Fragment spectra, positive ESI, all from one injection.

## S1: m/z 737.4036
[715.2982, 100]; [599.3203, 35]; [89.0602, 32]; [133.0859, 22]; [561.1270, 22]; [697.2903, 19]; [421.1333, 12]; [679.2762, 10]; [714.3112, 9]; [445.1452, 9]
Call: Fragments with one fitting formula: 133.0859 C6H13O3+, 89.0602 C4H9O2+. No confident formula. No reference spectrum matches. RT 369 s.

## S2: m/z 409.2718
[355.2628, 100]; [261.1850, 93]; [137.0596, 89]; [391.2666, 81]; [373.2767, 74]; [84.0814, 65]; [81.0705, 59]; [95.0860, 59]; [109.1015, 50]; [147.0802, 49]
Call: Fragments with one fitting formula: 109.1015 C8H13+, 95.0860 C7H11+, 84.0814 C5H10N+, 81.0705 C6H9+. No confident formula. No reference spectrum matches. RT 375 s.

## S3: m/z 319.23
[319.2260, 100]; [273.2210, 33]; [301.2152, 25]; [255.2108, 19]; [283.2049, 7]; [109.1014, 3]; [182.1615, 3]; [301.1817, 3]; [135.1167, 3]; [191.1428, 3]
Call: Fragments with one fitting formula: 109.1014 C8H13+. No confident formula. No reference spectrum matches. RT 367 s.

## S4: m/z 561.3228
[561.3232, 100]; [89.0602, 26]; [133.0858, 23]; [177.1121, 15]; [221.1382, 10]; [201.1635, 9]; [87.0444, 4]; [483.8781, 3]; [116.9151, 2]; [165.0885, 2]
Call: Fragments with one fitting formula: 133.0858 C6H13O3+, 89.0602 C4H9O2+, 87.0444 C4H7O2+. No confident formula. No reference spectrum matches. RT 382 s.

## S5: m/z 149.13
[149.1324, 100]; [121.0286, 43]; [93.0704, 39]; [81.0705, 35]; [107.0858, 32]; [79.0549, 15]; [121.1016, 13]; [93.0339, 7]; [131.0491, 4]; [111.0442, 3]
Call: No confident formula. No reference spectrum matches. RT 364 s.

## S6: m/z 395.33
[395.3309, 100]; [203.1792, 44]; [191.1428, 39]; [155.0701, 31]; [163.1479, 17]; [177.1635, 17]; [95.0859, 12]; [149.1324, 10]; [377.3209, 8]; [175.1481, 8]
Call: Fragments with one fitting formula: 163.1479 C12H19+, 155.0701 C8H11O3+, 149.1324 C11H17+, 95.0859 C7H11+. No confident formula. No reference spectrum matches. RT 388 s.

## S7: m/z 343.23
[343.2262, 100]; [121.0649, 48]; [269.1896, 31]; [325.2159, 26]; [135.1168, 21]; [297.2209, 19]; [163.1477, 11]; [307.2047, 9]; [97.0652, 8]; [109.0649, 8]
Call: Fragments with one fitting formula: 163.1477 C12H19+, 135.1168 C10H15+, 121.0649 C8H9O+, 109.0649 C7H9O+, 97.0652 C6H9O+. No confident formula. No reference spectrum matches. RT 365 s.

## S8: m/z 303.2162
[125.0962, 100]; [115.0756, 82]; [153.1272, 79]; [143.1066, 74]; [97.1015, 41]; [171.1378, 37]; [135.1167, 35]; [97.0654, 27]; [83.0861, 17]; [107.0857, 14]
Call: Fragments with one fitting formula: 171.1378 C10H19O2+, 153.1272 C10H17O+, 143.1066 C8H15O2+, 125.0962 C8H13O+, 115.0756 C6H11O2+, 107.0857 C8H11+, 97.1015 C7H13+, 97.0654 C6H9O+, 83.0861 C6H11+. No confident formula. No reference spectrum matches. RT 371 s.

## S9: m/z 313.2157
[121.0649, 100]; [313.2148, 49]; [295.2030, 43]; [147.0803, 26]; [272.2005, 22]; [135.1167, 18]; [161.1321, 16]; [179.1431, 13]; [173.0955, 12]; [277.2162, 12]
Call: Fragments with one fitting formula: 161.1321 C12H17+, 135.1167 C10H15+, 121.0649 C8H9O+. No confident formula. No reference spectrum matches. RT 363 s.

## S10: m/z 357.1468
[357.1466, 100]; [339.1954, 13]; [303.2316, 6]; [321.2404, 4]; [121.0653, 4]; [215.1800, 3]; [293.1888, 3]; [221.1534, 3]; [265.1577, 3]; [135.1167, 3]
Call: Fragments with one fitting formula: 135.1167 C10H15+, 121.0653 C8H9O+. No confident formula. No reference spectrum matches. RT 370 s.

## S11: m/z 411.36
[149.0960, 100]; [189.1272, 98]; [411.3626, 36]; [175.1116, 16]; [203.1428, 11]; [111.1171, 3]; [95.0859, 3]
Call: Fragments with one fitting formula: 149.0960 C10H13O+. No confident formula. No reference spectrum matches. RT 387 s.

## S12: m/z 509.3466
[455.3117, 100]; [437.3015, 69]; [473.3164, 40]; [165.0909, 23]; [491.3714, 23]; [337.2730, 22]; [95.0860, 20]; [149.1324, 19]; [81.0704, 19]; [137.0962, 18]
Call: Fragments with one fitting formula: 149.1324 C11H17+, 137.0962 C9H13O+, 95.0860 C7H11+, 81.0704 C6H9+. No confident formula. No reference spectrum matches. RT 382 s.

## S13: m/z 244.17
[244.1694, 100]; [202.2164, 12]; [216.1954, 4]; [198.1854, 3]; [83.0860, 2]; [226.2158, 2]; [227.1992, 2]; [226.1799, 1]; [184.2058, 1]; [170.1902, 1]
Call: Fragments with one fitting formula: 170.1902 C11H24N+, 83.0860 C6H11+. No confident formula. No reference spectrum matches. RT 364 s.

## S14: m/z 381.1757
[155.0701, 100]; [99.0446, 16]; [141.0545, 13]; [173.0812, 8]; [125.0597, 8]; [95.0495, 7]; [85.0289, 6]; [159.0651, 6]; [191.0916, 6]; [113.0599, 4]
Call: Fragments with one fitting formula: 173.0812 C8H13O4+, 155.0701 C8H11O3+, 141.0545 C7H9O3+, 125.0597 C7H9O2+, 99.0446 C5H7O2+, 95.0495 C6H7O+, 85.0289 C4H5O2+. No confident formula. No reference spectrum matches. RT 373 s.

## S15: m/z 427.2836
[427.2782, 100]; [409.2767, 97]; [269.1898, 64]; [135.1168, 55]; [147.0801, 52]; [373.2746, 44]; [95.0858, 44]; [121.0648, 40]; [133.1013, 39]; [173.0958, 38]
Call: Fragments with one fitting formula: 135.1168 C10H15+, 133.1013 C10H13+, 121.0648 C8H9O+, 95.0858 C7H11+. No confident formula. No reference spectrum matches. RT 371 s.

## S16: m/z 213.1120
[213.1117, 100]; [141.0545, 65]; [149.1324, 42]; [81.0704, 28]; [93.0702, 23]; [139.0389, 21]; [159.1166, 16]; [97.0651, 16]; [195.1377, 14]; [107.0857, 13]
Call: Fragments with one fitting formula: 159.1166 C12H15+, 141.0545 C7H9O3+, 139.0389 C7H7O3+, 107.0857 C8H11+, 97.0651 C6H9O+, 93.0702 C7H9+, 81.0704 C6H9+. No confident formula. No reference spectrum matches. RT 362 s.

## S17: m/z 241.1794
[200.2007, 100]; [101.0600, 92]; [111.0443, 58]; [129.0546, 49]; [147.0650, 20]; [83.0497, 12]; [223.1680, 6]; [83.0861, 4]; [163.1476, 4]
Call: Fragments with one fitting formula: 129.0546 C6H9O3+, 111.0443 C6H7O2+, 101.0600 C5H9O2+, 83.0497 C5H7O+. No confident formula. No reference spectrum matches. RT 380 s.

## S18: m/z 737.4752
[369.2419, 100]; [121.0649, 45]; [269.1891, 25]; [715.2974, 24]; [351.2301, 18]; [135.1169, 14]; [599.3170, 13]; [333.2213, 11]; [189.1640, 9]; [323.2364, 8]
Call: Possibly a dimer of the ion at 369.2419. Fragments with one fitting formula: 135.1169 C10H15+, 121.0649 C8H9O+. No confident formula. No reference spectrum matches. RT 376 s.

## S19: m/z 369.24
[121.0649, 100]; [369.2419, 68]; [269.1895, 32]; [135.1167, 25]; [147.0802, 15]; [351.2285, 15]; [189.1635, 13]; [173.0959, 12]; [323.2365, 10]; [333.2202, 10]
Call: Fragments with one fitting formula: 135.1167 C10H15+, 121.0649 C8H9O+. No confident formula. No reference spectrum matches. RT 385 s.

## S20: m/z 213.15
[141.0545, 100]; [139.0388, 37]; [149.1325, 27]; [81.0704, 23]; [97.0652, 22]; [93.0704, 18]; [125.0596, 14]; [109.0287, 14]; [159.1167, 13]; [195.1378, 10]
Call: Fragments with one fitting formula: 159.1167 C12H15+, 149.1325 C11H17+, 141.0545 C7H9O3+, 125.0596 C7H9O2+, 97.0652 C6H9O+, 93.0704 C7H9+, 81.0704 C6H9+. No confident formula. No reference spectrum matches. RT 364 s.

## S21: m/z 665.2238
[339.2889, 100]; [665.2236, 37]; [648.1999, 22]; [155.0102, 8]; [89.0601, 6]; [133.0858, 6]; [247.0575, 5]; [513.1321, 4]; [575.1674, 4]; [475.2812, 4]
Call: Fragments with one fitting formula: 133.0858 C6H13O3+, 89.0601 C4H9O2+. No confident formula. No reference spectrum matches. RT 373 s.

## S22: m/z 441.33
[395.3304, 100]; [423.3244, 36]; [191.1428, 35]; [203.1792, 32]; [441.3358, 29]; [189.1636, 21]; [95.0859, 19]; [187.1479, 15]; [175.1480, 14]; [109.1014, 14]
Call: Fragments with one fitting formula: 109.1014 C8H13+, 95.0859 C7H11+. No confident formula. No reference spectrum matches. RT 387 s.

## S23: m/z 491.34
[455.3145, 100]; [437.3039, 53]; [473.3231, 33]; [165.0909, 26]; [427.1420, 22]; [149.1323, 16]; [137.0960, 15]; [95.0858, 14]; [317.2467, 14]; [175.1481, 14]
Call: Fragments with one fitting formula: 149.1323 C11H17+, 137.0960 C9H13O+, 95.0858 C7H11+. No confident formula. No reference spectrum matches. RT 381 s.

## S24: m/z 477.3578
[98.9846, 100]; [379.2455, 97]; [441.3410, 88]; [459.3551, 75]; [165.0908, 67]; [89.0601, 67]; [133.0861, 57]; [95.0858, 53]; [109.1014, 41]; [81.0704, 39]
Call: Fragments with one fitting formula: 133.0861 C6H13O3+, 109.1014 C8H13+, 95.0858 C7H11+, 89.0601 C4H9O2+, 81.0704 C6H9+. No confident formula. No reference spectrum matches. RT 391 s.

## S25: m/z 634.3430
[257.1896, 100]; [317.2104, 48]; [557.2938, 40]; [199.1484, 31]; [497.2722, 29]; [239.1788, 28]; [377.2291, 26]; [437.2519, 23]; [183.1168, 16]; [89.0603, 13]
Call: Fragments with one fitting formula: 89.0603 C4H9O2+. No confident formula. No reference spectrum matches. RT 362 s.

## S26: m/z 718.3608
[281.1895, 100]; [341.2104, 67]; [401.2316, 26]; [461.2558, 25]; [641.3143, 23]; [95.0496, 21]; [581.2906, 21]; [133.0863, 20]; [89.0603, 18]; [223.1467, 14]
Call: Fragments with one fitting formula: 133.0863 C6H13O3+, 95.0496 C6H7O+, 89.0603 C4H9O2+. No confident formula. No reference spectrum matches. RT 363 s.

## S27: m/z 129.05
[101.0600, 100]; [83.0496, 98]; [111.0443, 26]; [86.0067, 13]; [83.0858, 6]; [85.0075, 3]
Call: No confident formula. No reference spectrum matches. RT 380 s.

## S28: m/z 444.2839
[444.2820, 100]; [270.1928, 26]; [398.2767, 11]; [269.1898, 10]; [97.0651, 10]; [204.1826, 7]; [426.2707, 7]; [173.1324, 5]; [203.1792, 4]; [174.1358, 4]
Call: Fragments with one fitting formula: 173.1324 C13H17+, 97.0651 C6H9O+. No confident formula. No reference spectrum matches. RT 393 s.

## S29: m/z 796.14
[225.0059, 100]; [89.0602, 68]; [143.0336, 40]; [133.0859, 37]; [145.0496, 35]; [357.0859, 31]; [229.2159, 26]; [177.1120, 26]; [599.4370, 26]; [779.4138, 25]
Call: Fragments with one fitting formula: 145.0496 C6H9O4+, 133.0859 C6H13O3+, 89.0602 C4H9O2+. No confident formula. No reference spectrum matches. RT 365 s.

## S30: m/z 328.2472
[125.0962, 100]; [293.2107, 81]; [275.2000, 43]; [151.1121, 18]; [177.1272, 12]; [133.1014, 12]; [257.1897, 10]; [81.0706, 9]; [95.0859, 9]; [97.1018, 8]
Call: Fragments with one fitting formula: 151.1121 C10H15O+, 125.0962 C8H13O+, 97.1018 C7H13+, 95.0859 C7H11+, 81.0706 C6H9+. No confident formula. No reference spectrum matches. RT 388 s.

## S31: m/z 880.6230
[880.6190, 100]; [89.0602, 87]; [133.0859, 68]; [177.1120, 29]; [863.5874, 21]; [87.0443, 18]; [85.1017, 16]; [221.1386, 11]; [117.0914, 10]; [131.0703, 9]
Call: Fragments with one fitting formula: 133.0859 C6H13O3+, 131.0703 C6H11O3+, 117.0914 C6H13O2+, 89.0602 C4H9O2+, 87.0443 C4H7O2+, 85.1017 C6H13+. No confident formula. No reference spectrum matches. RT 392 s.

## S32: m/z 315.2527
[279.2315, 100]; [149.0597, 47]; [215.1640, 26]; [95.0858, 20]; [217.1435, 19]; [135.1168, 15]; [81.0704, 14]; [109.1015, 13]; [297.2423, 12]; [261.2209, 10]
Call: Fragments with one fitting formula: 109.1015 C8H13+, 95.0858 C7H11+, 81.0704 C6H9+. No confident formula. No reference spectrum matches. RT 370 s.

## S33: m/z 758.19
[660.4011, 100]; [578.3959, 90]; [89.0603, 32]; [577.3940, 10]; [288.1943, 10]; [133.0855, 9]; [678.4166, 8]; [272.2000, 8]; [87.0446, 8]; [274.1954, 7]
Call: Fragments with one fitting formula: 89.0603 C4H9O2+, 87.0446 C4H7O2+. No confident formula. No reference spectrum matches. RT 365 s.

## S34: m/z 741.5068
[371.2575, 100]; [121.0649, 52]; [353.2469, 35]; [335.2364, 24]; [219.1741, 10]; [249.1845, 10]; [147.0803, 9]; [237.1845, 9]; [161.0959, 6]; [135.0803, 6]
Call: Possibly a dimer of the ion at 371.2575. Fragments with one fitting formula: 135.0803 C9H11O+, 121.0649 C8H9O+. No confident formula. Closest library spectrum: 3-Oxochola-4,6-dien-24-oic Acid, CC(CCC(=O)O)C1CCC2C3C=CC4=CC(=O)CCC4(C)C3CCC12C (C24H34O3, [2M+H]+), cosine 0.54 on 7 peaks; too weak to name it. RT 383 s.

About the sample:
Sample origin: Homo sapiens
MS platform: Q Exactive
Material: feces
Method: Q Exactive
Study: AMG SeedGrant
Repository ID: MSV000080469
